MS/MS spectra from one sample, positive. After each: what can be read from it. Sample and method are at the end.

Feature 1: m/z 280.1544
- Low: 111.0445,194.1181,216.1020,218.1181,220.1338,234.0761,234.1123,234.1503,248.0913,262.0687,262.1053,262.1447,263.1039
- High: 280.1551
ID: Ion formula C15H22NO4+; adduct and structure open. RT = 91 s.
Peaks: 280.1551 C15H22NO4+ (precursor); 262.1447 C15H20NO3+ (loss of H2O); 234.1503 C14H20NO2+ (loss of CH2O2); 234.1123 C13H16NO3+ (loss of C2H6O); 220.1338 C13H18NO2+ (loss of C2H4O2); 218.1181 C13H16NO2+ (loss of C2H6O2); 216.1020 C13H14NO2+ (loss of C2H8O2); 194.1181 C11H16NO2+ (loss of C4H6O2); 111.0445 C6H7O2+ (loss of C9H15NO2)

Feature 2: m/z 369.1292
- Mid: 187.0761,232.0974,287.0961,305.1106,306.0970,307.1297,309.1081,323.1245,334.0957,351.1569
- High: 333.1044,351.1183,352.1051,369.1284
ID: Ion formula C16H21N2O8+; adduct and structure open. A better scan would help confirm this. RT = 100 s

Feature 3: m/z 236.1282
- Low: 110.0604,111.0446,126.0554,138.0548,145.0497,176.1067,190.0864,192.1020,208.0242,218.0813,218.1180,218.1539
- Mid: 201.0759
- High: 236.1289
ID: Best ion formula, uncertain: C13H18NO3+. RT = 69 s.
Peaks: 236.1289 C13H18NO3+ (precursor); 218.1180 C13H16NO2+ (loss of H2O); 192.1020 C11H14NO2+ (loss of C2H4O); 190.0864 C11H12NO2+ (loss of C2H6O); 176.1067 C11H14NO+ (loss of C2H4O2); 138.0548 C7H8NO2+ (loss of C6H10O); 126.0554 C6H8NO2+ (loss of C7H10O); 111.0446 C6H7O2+ (loss of C7H11NO); 110.0604 C6H8NO+ (loss of C7H10O2)
Possible structures for C13H17NO3 [M+H]+ (probability): Virosine B, O=C1C=C2CC3C(O)CC2(O1)C1CCCCN31: 0.10; not listed: 0.90

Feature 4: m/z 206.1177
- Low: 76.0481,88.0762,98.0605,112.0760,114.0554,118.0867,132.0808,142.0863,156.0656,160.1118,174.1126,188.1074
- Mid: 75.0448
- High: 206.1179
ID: Likely formula C12H15NO2 ([M+H]+, ion C12H16NO2+). RT = 59 s.
Peaks: 206.1179 C12H16NO2+ (precursor); 188.1074 C12H14NO+ (loss of H2O); 160.1118 C11H14N+ (loss of CH2O2); 142.0863 C7H12NO2+ (loss of C5H4); 132.0808 C9H10N+ (loss of C3H6O2); 118.0867 C5H12NO2+ (loss of C7H4); 114.0554 C5H8NO2+ (loss of C7H8); 112.0760 C6H10NO+ (loss of C6H6O); 98.0605 C5H8NO+ (loss of C7H8O); 88.0762 C4H10NO+ (loss of C8H6O); 75.0448 C3H7O2+ (loss of C9H9N)

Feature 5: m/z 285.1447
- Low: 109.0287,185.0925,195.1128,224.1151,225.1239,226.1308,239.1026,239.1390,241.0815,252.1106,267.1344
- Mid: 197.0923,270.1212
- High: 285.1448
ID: Likely Palythene, CC=CNC1=C(OC)C(=NCC(=O)O)CC(O)(CO)C1 (C13H20N2O5, [M+H]+). RT = 54 s.
Peaks: 285.1448 C13H21N2O5+ (precursor); 270.1212 C12H18N2O5+•; 267.1344 C13H19N2O4+ (loss of H2O); 252.1106 C12H16N2O4+•; 239.1390 C12H19N2O3+ (loss of CH2O2); 239.1026 C11H15N2O4+ (loss of C2H6O); 225.1239 C11H17N2O3+ (*N=C1CC(O)(CO)CC(NC=CC)=C1OC); 197.0923 C9H13N2O3+ (loss of C4H8O2); 195.1128 C10H15N2O2+ (loss of C3H6O3); 185.0925 C8H13N2O3+ (loss of C5H8O2); 109.0287 C6H5O2+ (loss of C7H16N2O3)
Possible structures for C13H20N2O5 [M+H]+ (probability): Palythene, CC=CNC1=C(OC)C(=NCC(=O)O)CC(O)(CO)C1: 0.75; not listed: 0.25

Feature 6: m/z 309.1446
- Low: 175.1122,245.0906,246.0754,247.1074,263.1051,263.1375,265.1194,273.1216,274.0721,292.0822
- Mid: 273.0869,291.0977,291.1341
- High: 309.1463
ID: Best ion formula, uncertain: C15H21N2O5+. RT = 92 s

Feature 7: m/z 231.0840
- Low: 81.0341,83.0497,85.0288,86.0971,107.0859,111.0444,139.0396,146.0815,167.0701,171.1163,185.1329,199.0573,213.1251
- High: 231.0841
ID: Losses from the precursor: CH4O to 199.0573. By mass alone: 107.0859 C8H11+, 81.0341 C5H5O+. RT = 54 s

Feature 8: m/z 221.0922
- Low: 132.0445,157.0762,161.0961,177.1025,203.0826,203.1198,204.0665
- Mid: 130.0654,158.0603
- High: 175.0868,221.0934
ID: Tentatively Oxindolylalanine, NC(CC1C(=O)Nc2ccccc21)C(=O)O (C11H12N2O3, [M+H]+). RT = 99 s.
Peaks: 221.0934 C11H13N2O3+ (precursor); 204.0665 C11H10NO3+ (loss of NH3); 203.0826 C11H11N2O2+ (loss of H2O); 177.1025 C10H13N2O+ (loss of CO2); 175.0868 C10H11N2O+ (loss of CH2O2); 158.0603 C10H8NO+ (loss of CH5NO2); 157.0762 C10H9N2+ (loss of CH2O2 + H2O); 132.0445 C8H6NO+ (loss of C3H7NO2); 130.0654 C9H8N+ (loss of C2H5NO3)
Possible structures for C11H12N2O3 [M+H]+ (probability): Oxindolylalanine, NC(CC1C(=O)Nc2ccccc21)C(=O)O: 0.62; O=C(O)C1CC2c3ccccc3NOC2N1: 0.04; 2-(3-amino-2-oxo-3,4-dihydro-1H-quinolin-4-yl)acetic acid, NC1C(=O)Nc2ccccc2C1CC(=O)O: 0.04; O=C(O)C1CC2(O)c3ccccc3NC2N1: 0.03; not listed: 0.27

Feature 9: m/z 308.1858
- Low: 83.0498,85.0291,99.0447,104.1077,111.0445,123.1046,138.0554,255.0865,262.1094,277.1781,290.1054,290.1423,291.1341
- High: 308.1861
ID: Best ion formula, uncertain: C17H26NO4+. A better scan would help confirm this. RT = 76 s.
Peaks: 308.1861 C17H26NO4+ (precursor); 138.0554 C7H8NO2+ (loss of C10H18O2); 111.0445 C6H7O2+ (loss of C11H19NO2); 104.1077 C5H14NO+; 99.0447 C5H7O2+; 85.0291 C4H5O2+; 83.0498 C5H7O+

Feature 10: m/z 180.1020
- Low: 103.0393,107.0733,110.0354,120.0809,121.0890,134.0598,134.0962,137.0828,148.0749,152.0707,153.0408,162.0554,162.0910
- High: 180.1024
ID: Likely formula C10H13NO2 ([M+H]+, ion C10H14NO2+). RT = 66 s.
Peaks: 180.1024 C10H14NO2+ (precursor); 162.0910 C10H12NO+ (loss of H2O); 152.0707 C8H10NO2+ (loss of C2H4); 134.0962 C9H12N+ (loss of CH2O2); 134.0598 C8H8NO+ (loss of C2H6O); 121.0890 C8H11N+•; 120.0809 C8H10N+ (loss of C2H4O2); 107.0733 C7H9N+•

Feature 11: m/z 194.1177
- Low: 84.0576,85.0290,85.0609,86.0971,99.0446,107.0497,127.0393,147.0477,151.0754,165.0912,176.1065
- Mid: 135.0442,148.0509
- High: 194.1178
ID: Likely formula C11H15NO2 ([M+H]+, ion C11H16NO2+). RT = 56 s.
Peaks: 194.1178 C11H16NO2+ (precursor); 176.1065 C11H14NO+ (loss of H2O); 165.0912 C10H13O2+ (loss of CH3N); 151.0754 C9H11O2+ (loss of C2H5N); 135.0442 C8H7O2+ (loss of C3H9N); 107.0497 C7H7O+ (loss of C4H9NO); 99.0446 C5H7O2+ (loss of C6H9N); 86.0971 C5H12N+ (loss of C6H4O2); 85.0290 C4H5O2+ (loss of C7H11N)

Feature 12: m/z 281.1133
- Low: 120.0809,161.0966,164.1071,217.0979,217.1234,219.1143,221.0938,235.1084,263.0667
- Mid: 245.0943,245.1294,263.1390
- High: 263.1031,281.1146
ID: Likely formula C13H16N2O5 ([M+H]+, ion C13H17N2O5+). A better scan would help confirm this. RT = 71 s.
Peaks: 281.1146 C13H17N2O5+ (precursor); 263.1031 C13H15N2O4+ (loss of H2O); 235.1084 C12H15N2O3+ (loss of CH2O2); 219.1143 C12H15N2O2+ (loss of CH2O3); 217.0979 C12H13N2O2+ (loss of CH2O2 + H2O); 164.1071 C10H14NO+ (loss of C3H3NO4); 161.0966 C11H13O+ (loss of C2H4N2O4); 120.0809 C8H10N+ (loss of C5H7NO5)

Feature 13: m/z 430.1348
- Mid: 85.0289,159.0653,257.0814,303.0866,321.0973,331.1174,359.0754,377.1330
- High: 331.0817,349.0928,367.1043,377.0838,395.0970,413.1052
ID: Ion formula C18H24NO11+; adduct and structure open. RT = 76 s.
Peaks: 377.1330 C15H23NO10+•; 367.1043 C17H19O9+ (loss of CH5NO2); 349.0928 C17H17O8+ (loss of CH7NO3); 331.0817 C17H15O7+ (loss of CH9NO4); 321.0973 C16H17O7+ (loss of C2H7NO4); 303.0866 C16H15O6+ (loss of C2H9NO5); 257.0814 C15H13O4+ (loss of C3H11NO7); 159.0653 C7H11O4+; 85.0289 C4H5O2+

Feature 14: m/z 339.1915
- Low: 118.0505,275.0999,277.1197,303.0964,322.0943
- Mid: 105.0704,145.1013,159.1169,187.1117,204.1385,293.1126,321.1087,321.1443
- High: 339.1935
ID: By mass alone: 159.1169 C12H15+, 118.0505 C4H8NO3+, 105.0704 C8H9+. RT = 82 s

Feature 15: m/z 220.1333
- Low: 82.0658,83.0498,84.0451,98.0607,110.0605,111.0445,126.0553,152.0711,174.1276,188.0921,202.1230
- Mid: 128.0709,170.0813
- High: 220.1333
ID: Likely formula C13H17NO2 ([M+H]+, ion C13H18NO2+). RT = 88 s.
Peaks: 220.1333 C13H18NO2+ (precursor); 202.1230 C13H16NO+ (loss of H2O); 174.1276 C12H16N+ (loss of CH2O2); 152.0711 C8H10NO2+ (loss of C5H8); 128.0709 C6H10NO2+ (loss of C7H8); 126.0553 C6H8NO2+ (loss of C7H10); 111.0445 C6H7O2+ (loss of C7H11N); 110.0605 C6H8NO+ (loss of C7H10O); 98.0607 C5H8NO+ (loss of C8H10O); 84.0451 C4H6NO+ (loss of C9H12O); 83.0498 C5H7O+ (loss of C8H11NO); 82.0658 C5H8N+ (loss of C8H10O2)

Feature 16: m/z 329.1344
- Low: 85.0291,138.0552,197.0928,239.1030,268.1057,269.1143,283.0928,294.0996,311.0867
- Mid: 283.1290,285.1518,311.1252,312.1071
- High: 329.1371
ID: Ion formula C14H21N2O7+; adduct and structure open. RT = 57 s.
Peaks: 329.1371 C14H21N2O7+ (precursor); 311.1252 C14H19N2O6+ (loss of H2O); 283.1290 C13H19N2O5+ (loss of CH2O2); 283.0928 C12H15N2O6+ (loss of C2H6O); 269.1143 C12H17N2O5+ (loss of C2H4O2); 268.1057 C12H16N2O5+•; 239.1030 C11H15N2O4+ (loss of C3H6O3); 197.0928 C9H13N2O3+ (loss of C5H8O4); 138.0552 C7H8NO2+ (loss of C7H13NO5); 85.0291 C4H5O2+

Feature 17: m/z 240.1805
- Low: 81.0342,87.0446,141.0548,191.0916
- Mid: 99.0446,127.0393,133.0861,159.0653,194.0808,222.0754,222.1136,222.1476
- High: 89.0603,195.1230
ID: Likely formula C10H22O5 ([M+NH4]+, ion C10H26NO5+). Class: Organooxygen compounds. RT = 101 s.
Peaks: 195.1230 C8H19O5+ (loss of C2H7N); 99.0446 C5H7O2+ (loss of C5H19NO3); 89.0603 C4H9O2+ (loss of C6H17NO3); 87.0446 C4H7O2+ (loss of C6H19NO3); 81.0342 C5H5O+ (loss of C5H21NO4)
Possible structures for C10H22O5 [M+NH4]+ (probability): 3,6,9,12-Tetraoxatetradecan-1-ol, CCOCCOCCOCCOCCO: 0.43; not listed: 0.57

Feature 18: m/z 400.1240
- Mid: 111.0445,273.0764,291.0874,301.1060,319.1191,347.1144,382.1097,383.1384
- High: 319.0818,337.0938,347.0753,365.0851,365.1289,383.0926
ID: Best ion formula, uncertain: C17H22NO10+. RT = 72 s.
Peaks: 337.0938 C16H17O8+ (loss of CH5NO2); 319.0818 C16H15O7+ (loss of CH7NO3); 291.0874 C15H15O6+ (loss of C2H7NO4); 273.0764 C15H13O5+ (loss of C2H9NO5); 111.0445 C6H7O2+

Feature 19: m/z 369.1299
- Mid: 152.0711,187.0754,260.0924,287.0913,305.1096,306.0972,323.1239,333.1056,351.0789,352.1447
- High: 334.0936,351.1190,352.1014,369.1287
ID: Best ion formula, uncertain: C16H21N2O8+. A better scan would help confirm this. RT = 72 s.
Peaks: 369.1287 C16H21N2O8+ (precursor); 351.1190 C16H19N2O7+ (loss of H2O); 334.0936 C16H16NO7+ (loss of H2O + NH3); 323.1239 C15H19N2O6+ (loss of CH2O2); 306.0972 C15H16NO6+ (loss of CH5NO2); 260.0924 C14H14NO4+ (loss of C2H7NO4); 187.0754 C12H11O2+ (loss of C4H10N2O6); 152.0711 C8H10NO2+

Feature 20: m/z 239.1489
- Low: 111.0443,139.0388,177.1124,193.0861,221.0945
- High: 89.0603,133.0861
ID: [M+H]+ of C10H22O6; a weak lead is pentaethylene glycol, OCCOCCOCCOCCOCCO or something close to it. Class: Organooxygen compounds. RT = 102 s.
Peaks: 177.1124 C8H17O4+ (loss of C2H6O2); 111.0443 C6H7O2+ (loss of C4H16O4); 89.0603 C4H9O2+ (loss of C6H14O4)
Possible structures for C10H22O6 [M+H]+ (probability): pentaethylene glycol, OCCOCCOCCOCCOCCO: 0.43; not listed: 0.57

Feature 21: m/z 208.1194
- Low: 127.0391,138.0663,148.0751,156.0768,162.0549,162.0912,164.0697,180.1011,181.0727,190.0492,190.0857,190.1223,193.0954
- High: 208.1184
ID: Best ion formula, uncertain: C9H14N5O+. This spectrum alone may not be enough to confirm it. RT = 100 s.
Peaks: 208.1184 C9H14N5O+ (precursor); 193.0954 C8H11N5O+•; 190.0857 C9H10N4O+•; 164.0697 C7H8N4O+•; 162.0912 C8H10N4+•; 162.0549 C7H6N4O+•; 138.0663 C6H8N3O+ (loss of C3H6N2)
Possible structures for C9H13N5O [M+H]+ (probability): 2-(dimethylamino)-3,7-dimethylpurin-6-one, CN(C)c1nc(=O)c2c(ncn2C)n1C: 0.06; 2-(dimethylamino)-1,9-dimethylpurin-6-one, CN(C)c1nc2c(ncn2C)c(=O)n1C: 0.04; not listed: 0.90

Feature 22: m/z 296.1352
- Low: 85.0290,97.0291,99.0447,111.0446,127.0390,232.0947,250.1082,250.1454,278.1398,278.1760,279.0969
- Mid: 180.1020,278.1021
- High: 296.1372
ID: By mass alone: 99.0447 C5H7O2+, 85.0290 C4H5O2+. RT = 66 s

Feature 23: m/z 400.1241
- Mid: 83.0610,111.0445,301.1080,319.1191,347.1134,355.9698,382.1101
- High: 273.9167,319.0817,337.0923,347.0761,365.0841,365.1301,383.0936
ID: Best ion formula, uncertain: C17H22NO10+. RT = 95 s

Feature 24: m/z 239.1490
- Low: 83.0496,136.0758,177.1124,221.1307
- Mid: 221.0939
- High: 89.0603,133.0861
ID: Likely pentaethylene glycol, OCCOCCOCCOCCOCCO (C10H22O6, [M+H]+). RT = 56 s.
Peaks: 177.1124 C8H17O4+ (*CCOCCOCCOCCO); 89.0603 C4H9O2+ (*CCOCCO); 83.0496 C5H7O+ (loss of C5H16O5)
Possible structures for C10H22O6 [M+H]+ (probability): pentaethylene glycol, OCCOCCOCCOCCOCCO: 0.74; not listed: 0.26

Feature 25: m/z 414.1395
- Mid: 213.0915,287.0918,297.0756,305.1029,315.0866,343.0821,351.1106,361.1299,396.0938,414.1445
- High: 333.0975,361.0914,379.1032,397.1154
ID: Likely formula C18H20O10 ([M+NH4]+, ion C18H24NO10+). RT = 93 s.
Peaks: 414.1445 C18H24NO10+ (precursor); 379.1032 C18H19O9+ (loss of H2O + NH3); 343.0821 C18H15O7+ (loss of H9NO3); 333.0975 C17H17O7+ (loss of CH7NO3); 315.0866 C17H15O6+ (loss of CH9NO4); 305.1029 C16H17O6+ (loss of C2H7NO4); 297.0756 C17H13O5+ (loss of CH11NO5); 287.0918 C16H15O5+ (loss of C2H9NO5); 213.0915 C14H13O2+

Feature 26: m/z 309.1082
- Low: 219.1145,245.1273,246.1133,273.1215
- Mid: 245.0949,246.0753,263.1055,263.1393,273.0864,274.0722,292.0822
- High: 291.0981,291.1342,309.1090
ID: Ion formula C14H17N2O6+; adduct and structure open. A better scan would help confirm this. RT = 94 s

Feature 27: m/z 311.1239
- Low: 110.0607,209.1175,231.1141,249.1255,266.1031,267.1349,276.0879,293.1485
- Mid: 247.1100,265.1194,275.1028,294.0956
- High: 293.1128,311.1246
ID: Likely formula C14H18N2O6 ([M+H]+, ion C14H19N2O6+). RT = 62 s

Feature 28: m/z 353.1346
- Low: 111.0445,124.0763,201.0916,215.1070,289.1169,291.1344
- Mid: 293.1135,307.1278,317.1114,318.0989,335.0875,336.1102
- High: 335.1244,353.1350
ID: Best ion formula, uncertain: C16H21N2O7+. RT = 67 s.
Peaks: 353.1350 C16H21N2O7+ (precursor); 335.1244 C16H19N2O6+ (loss of H2O); 318.0989 C16H16NO6+ (loss of H2O + NH3); 293.1135 C14H17N2O5+ (loss of C2H4O2); 291.1344 C15H19N2O4+ (loss of CH2O3); 289.1169 C12H19NO7+•; 215.1070 C14H15O2+ (loss of C2H6N2O5); 201.0916 C13H13O2+ (loss of C3H8N2O5); 124.0763 C7H10NO+; 111.0445 C6H7O2+

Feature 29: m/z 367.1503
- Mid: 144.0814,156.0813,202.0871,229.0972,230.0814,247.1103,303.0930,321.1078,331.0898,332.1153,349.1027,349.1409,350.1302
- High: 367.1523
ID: Likely formula C17H22N2O7 ([M+H]+, ion C17H23N2O7+). RT = 89 s.
Peaks: 367.1523 C17H23N2O7+ (precursor); 349.1409 C17H21N2O6+ (loss of H2O); 230.0814 C13H12NO3+ (loss of C4H11NO4); 229.0972 C13H13N2O2+ (loss of C4H10O5); 202.0871 C12H12NO2+ (loss of C5H11NO5); 156.0813 C11H10N+; 144.0814 C10H10N+

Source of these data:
Source given for the study: environmental samples
Acquired on: Q Exactive
Preparation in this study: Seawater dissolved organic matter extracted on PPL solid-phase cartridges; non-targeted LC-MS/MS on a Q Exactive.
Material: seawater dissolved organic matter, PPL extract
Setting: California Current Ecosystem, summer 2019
Extract: PPL solid-phase extraction
Dataset: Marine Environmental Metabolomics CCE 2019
